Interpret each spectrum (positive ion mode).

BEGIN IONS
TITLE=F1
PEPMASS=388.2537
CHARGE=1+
52.9096 10
52.9378 9
89.0592 89 C4H9O2+ from *CCOCCO
133.0854 100 C6H13O3+ from *CCOCCOCCO
175.8118 10
177.1115 20 C8H17O4+ from *CCOCCOCCOCCO
265.2368 11
342.1356 17
360.1440 17
370.1310 39
370.1716 59
372.8730 11
END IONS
Likely Octaethylene glycol, OCCOCCOCCOCCOCCOCCOCCOCCO (C16H34O9, [M+NH4]+). Class: Organooxygen compounds. This scan alone may not settle the call. (p = 0.82). RT = 3.2 min.
Chance of each structure for C16H34O9 [M+NH4]+: Octaethylene glycol, OCCOCCOCCOCCOCCOCCOCCOCCO, p=0.82; other, p=0.18

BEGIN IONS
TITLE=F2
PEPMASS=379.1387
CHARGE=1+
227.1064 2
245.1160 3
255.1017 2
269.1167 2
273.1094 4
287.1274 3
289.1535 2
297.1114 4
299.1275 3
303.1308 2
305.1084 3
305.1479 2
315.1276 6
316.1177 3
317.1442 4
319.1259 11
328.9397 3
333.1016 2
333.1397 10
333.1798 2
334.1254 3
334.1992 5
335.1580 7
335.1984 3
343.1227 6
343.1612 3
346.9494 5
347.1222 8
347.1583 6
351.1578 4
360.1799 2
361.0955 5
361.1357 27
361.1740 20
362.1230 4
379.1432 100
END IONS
Losses from the precursor: HCl to 343.1612. RT = 3.3 min

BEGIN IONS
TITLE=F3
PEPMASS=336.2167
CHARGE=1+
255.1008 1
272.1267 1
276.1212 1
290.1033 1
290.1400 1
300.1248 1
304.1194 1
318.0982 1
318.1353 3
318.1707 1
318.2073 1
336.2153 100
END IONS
Reads as calcium adduct ion (CaC13H34N3O4+). (p = 0.58). RT = 3.3 min

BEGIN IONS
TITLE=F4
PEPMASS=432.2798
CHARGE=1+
52.9363 13
89.0591 58 C4H9O2+
133.0853 100 C6H13O3+
147.9881 16
152.8541 15
306.3271 17
397.9517 24
406.9499 18
END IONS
Best ion formula, uncertain: C18H42NO10+. (p = 0.86). RT = 3.5 min

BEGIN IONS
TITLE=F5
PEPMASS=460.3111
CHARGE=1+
53.0815 2
65.9438 2
77.9936 2
87.0435 5 C4H7O2+
89.0591 81 C4H9O2+
90.0624 4
91.0895 2
99.9533 2
105.0689 2
107.0697 6 C4H11O3+
109.0636 2
123.0167 2
133.0853 100 C6H13O3+
134.0887 11
177.1116 22 C8H17O4+
178.1144 2
202.9984 2
210.7907 2
221.1367 4 C10H21O5+
279.1819 2
283.1733 3
328.1407 2
328.2059 2
396.1913 2
407.4588 2
413.8872 2
415.2497 7
416.2517 3
443.1314 4
443.1800 6
455.7060 2
END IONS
Tentatively PEG-10EO, CCOCCOCCOCCOCCOCCOCCOCCOCCOCCO (C20H42O10, [M+NH4]+). Class: Organooxygen compounds. (p = 0.53). RT = 3.5 min.
Chance of each structure for C20H42O10 [M+NH4]+: PEG-10EO, CCOCCOCCOCCOCCOCCOCCOCCOCCOCCO, p=0.53; other, p=0.47

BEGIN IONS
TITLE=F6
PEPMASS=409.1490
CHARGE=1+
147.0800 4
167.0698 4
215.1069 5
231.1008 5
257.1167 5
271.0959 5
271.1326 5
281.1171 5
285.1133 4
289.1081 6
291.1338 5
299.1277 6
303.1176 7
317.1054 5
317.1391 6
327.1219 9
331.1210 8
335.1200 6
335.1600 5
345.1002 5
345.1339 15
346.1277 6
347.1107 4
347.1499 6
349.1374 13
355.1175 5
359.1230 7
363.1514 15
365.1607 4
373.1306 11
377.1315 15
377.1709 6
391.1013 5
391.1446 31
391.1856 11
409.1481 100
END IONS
Ion formula C20H25O9+; adduct and structure open. This scan alone may not settle the call. RT = 3.6 min

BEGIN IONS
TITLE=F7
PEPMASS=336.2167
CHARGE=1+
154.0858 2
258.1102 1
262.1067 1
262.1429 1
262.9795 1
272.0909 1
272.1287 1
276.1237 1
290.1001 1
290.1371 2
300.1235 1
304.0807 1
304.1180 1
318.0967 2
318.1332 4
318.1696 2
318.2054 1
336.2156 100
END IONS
Reads as calcium adduct ion (CaC13H34N3O4+). (p = 0.58). RT = 3.6 min

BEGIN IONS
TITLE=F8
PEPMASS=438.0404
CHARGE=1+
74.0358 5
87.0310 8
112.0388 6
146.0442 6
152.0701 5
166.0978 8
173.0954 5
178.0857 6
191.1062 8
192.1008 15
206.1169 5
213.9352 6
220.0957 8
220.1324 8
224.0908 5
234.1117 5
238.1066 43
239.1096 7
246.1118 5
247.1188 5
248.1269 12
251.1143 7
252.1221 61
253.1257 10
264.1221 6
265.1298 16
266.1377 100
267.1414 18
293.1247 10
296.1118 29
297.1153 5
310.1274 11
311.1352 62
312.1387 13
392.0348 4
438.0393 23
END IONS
Fragments with one fitting formula: 152.0701 C8H10NO2+, 146.0442 C5H8NO4+, 112.0388 C5H6NO2+. RT = 3.7 min

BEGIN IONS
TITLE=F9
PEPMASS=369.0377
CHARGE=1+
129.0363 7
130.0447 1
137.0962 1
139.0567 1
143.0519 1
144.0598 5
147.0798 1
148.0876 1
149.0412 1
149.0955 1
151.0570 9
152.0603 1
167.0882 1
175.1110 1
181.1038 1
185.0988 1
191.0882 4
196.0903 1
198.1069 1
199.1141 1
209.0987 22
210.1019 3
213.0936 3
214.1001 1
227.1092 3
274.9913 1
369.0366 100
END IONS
Formula candidates: C16H18O4PS2+ (score 0.39, explains 75%); C17H18ClO3S2+ (score 0.09, explains 75%). RT = 3.8 min

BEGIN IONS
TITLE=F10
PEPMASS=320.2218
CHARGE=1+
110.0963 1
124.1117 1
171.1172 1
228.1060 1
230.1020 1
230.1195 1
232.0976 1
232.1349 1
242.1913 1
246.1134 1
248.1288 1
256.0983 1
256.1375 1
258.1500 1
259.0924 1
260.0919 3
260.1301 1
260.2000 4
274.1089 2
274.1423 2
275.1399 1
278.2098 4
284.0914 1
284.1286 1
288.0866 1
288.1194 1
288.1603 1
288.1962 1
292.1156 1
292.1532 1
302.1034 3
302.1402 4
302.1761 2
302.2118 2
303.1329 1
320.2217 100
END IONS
C19H30NO3+; most likely C19H29NO3 as [M+H]+. No structure assigned. RT = 3.9 min

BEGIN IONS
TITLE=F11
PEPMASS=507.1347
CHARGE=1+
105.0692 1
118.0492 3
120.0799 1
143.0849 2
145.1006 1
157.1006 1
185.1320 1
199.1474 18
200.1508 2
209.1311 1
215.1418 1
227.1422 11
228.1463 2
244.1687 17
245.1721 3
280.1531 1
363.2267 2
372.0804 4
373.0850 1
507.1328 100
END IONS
Fragments with one fitting formula: 157.1006 C12H13+, 143.0849 C11H11+, 118.0492 C4H8NO3+. RT = 4.0 min

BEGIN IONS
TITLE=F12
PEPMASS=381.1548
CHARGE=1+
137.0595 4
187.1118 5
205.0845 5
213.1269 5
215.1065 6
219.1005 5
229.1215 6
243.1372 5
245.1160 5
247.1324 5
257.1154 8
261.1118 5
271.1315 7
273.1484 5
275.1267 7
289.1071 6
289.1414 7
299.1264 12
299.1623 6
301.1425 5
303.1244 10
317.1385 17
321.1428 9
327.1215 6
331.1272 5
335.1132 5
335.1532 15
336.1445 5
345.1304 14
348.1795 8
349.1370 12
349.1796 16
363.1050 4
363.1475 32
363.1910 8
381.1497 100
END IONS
Losses from the precursor: 3 H2O to 327.1215, CH2O2 + H2O to 317.1385, C6H10O5 to 219.1005. Fragments with one fitting formula: 137.0595 C8H9O2+. RT = 4.1 min

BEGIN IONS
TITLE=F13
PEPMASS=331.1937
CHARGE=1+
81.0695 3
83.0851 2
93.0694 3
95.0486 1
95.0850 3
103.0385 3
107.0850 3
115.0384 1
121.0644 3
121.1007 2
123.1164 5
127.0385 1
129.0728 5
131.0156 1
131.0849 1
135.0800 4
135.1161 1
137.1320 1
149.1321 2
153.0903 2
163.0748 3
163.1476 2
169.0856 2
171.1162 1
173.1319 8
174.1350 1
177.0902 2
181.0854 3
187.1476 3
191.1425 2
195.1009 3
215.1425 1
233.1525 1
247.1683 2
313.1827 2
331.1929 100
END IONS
Formula candidates: C17H31O4S+ (score 0.82, explains 100%). If right, neutral C17H30O4S, [M+H]+. Under C17H31O4S+: fragment formulas: 313.1827 C17H29O3S+, 247.1683 C16H23O2+, 233.1525 C15H21O2+, 215.1425 C15H19O+, 195.1009 C11H15O3+, 191.1425 C13H19O+, 187.1476 C14H19+, 181.0854 C10H13O3+, 177.0902 C11H13O2+, 173.1319 C13H17+, 171.1162 C13H15+, 169.0856 C9H13O3+, 163.1476 C12H19+, 163.0748 C10H11O2+, 153.0903 C9H13O2+, 149.1321 C11H17+, 137.1320 C10H17+, 135.1161 C10H15+, 135.0800 C9H11O+, 131.0849 C10H11+, 131.0156 C5H7O2S+, 129.0728 C7H13S+, 127.0385 C6H7O3+, 123.1164 C9H15+, 121.1007 C9H13+, 121.0644 C8H9O+, 115.0384 C5H7O3+, 107.0850 C8H11+, 103.0385 C4H7O3+, 95.0850 C7H11+, 95.0486 C6H7O+, 93.0694 C7H9+, 83.0851 C6H11+, 81.0695 C6H9+. Losses from the precursor: H2O to 313.1827. RT = 4.2 min

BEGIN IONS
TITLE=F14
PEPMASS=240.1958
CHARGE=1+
69.0694 25 C5H9+ loss of C9H17NO2
86.0596 4 C4H8NO+ loss of C10H18O
87.0434 6 C4H7O2+ loss of C10H19N
87.9350 2
98.0598 4 C5H8NO+ loss of C9H18O
98.0957 2
102.0542 2
104.0700 69 C4H10NO2+ loss of C10H16
116.0702 9 C5H10NO2+ loss of C9H16
138.0908 3
150.0898 2
152.1060 6 C9H14NO+ loss of C5H12O
162.0901 4
170.1169 10 C9H16NO2+ loss of C5H10
172.1324 64 C9H18NO2+ loss of C5H8
180.1008 29
190.0850 4
194.0802 3
194.1162 9
195.1007 2
196.0959 2
204.1007 3
204.1373 3
207.7852 2
208.0966 6
208.1326 2
212.0706 3
212.1057 9
212.1273 5
222.0550 2
222.0752 40
222.1113 12
222.1491 7
223.0960 2
225.1241 1
240.1950 100 C14H26NO2+ (precursor)
END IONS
C14H26NO2+; most likely C14H25NO2 as [M+H]+. No structure assigned. (p = 0.81). RT = 4.2 min.
Chance of each structure for C14H25NO2 [M+H]+: CC(C)=CCN(CC=C(C)C)CCCC(=O)O (in silico), p=0.11; other, p=0.89

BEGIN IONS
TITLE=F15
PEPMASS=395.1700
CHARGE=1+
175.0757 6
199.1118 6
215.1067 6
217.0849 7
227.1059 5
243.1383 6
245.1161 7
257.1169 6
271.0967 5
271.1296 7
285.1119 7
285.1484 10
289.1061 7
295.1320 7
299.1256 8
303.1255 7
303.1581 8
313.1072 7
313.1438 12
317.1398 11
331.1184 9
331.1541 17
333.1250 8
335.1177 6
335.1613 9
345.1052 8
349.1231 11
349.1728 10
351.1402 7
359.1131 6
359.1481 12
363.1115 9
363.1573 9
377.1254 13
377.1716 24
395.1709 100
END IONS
Losses from the precursor: 2 H2O to 359.1481, C6H12O6 to 215.1067. RT = 4.3 min

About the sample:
Source given for the study: environmental samples
Instrument: LTQ Orbitrap Elite
Material: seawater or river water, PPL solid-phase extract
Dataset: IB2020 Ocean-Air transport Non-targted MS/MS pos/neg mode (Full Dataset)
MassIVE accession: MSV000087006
